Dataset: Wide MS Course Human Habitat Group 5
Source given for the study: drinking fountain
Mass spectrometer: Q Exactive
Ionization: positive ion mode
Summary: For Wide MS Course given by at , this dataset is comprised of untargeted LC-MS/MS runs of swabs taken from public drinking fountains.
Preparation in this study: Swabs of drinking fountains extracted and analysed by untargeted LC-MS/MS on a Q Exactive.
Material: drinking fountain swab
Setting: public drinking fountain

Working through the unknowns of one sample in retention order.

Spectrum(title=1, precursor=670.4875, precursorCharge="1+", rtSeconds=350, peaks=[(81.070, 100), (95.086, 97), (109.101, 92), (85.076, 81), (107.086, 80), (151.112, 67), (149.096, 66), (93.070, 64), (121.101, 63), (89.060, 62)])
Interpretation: Best ion formula, uncertain: C37H68NO9+. Another ion of the same compound would help confirm this. Confidence 0.60.
Peak assignments: m/z 151.112 C10H15O+; m/z 109.101 C8H13+; m/z 107.086 C8H11+; m/z 95.086 C7H11+; m/z 93.070 C7H9+; m/z 81.070 C6H9+

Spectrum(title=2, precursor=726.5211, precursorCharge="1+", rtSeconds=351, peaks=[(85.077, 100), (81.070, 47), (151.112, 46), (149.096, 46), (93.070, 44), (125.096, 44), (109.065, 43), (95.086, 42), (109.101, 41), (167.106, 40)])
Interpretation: By mass alone: 109.101 C8H13+, 109.065 C7H9O+, 95.086 C7H11+, 93.070 C7H9+, 85.077 C4H9N2+, 81.070 C6H9+.

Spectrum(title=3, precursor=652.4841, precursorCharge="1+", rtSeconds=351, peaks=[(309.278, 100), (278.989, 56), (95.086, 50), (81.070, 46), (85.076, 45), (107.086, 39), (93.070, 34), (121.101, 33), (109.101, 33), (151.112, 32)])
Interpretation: By mass alone: 151.112 C10H15O+, 109.101 C8H13+, 107.086 C8H11+, 95.086 C7H11+, 93.070 C7H9+, 85.076 C4H9N2+, 81.070 C6H9+.
